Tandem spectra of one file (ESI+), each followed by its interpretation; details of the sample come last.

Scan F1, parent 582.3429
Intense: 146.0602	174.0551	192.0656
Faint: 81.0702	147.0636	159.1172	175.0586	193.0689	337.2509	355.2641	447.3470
Best ion formula, uncertain: C34H48NO7+. Retention time: 4.8 min.
Annotated peaks: m/z 192.0656 C10H10NO3+; m/z 174.0551 C10H8NO2+; m/z 146.0602 C9H8NO+

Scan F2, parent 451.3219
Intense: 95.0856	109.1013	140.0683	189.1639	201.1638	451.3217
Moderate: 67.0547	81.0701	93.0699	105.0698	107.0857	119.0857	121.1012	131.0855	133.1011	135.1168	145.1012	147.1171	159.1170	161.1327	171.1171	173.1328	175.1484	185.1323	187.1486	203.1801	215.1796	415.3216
Composition C30H43O3+; not identified further. Retention time: 4.9 min.
Annotated peaks: m/z 451.3217 precursor; m/z 215.1796 C16H23+; m/z 203.1801 C15H23+; m/z 201.1638 C15H21+; m/z 189.1639 C14H21+; m/z 187.1486 C14H19+; m/z 185.1323 C14H17+; m/z 175.1484 C13H19+; m/z 173.1328 C13H17+; m/z 171.1171 C13H15+; m/z 161.1327 C12H17+; m/z 159.1170 C12H15+; m/z 147.1171 C11H15+; m/z 145.1012 C11H13+; m/z 135.1168 C10H15+; m/z 133.1011 C10H13+; m/z 131.0855 C10H11+; m/z 121.1012 C9H13+; m/z 119.0857 C9H11+; m/z 109.1013 C8H13+; m/z 107.0857 C8H11+; m/z 105.0698 C8H9+; m/z 95.0856 C7H11+; m/z 93.0699 C7H9+; m/z 81.0701 C6H9+; m/z 67.0547 C5H7+

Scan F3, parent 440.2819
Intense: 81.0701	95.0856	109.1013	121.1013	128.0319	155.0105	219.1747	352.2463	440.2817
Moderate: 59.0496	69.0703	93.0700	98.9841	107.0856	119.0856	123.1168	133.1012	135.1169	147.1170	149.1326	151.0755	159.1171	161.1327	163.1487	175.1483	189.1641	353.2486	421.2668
Small ions: 163.1487 C12H19+, 161.1327 C12H17+, 159.1171 C12H15+, 149.1326 C11H17+, 147.1170 C11H15+, 135.1169 C10H15+, 133.1012 C10H13+, 123.1168 C9H15+, 121.1013 C9H13+, 119.0856 C9H11+, 109.1013 C8H13+, 107.0856 C8H11+, 95.0856 C7H11+, 93.0700 C7H9+, 81.0701 C6H9+, 69.0703 C5H9+, 59.0496 C3H7O+. Retention time: 5.1 min.

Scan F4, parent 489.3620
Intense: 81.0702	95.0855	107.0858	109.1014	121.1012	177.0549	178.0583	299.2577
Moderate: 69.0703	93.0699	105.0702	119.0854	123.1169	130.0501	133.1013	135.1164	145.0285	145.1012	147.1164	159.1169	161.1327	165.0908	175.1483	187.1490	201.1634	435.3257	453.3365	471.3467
Small ions: 161.1327 C12H17+, 159.1169 C12H15+, 147.1164 C11H15+, 145.1012 C11H13+, 135.1164 C10H15+, 133.1013 C10H13+, 130.0501 C5H8NO3+, 123.1169 C9H15+, 121.1012 C9H13+, 119.0854 C9H11+, 109.1014 C8H13+, 107.0858 C8H11+, 105.0702 C8H9+, 95.0855 C7H11+, 93.0699 C7H9+, 81.0702 C6H9+, 69.0703 C5H9+. Retention time: 5.1 min.

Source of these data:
Organism: Mus musculus
Mass spectrometer: Q Exactive
Preparation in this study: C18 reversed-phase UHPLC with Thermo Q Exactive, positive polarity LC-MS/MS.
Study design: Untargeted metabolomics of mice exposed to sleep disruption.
Treatment: sleep disruption (group not specified)
Strain: C57BL/6N
Method: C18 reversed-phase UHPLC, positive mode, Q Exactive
Dataset: ONR MouseStudy
MassIVE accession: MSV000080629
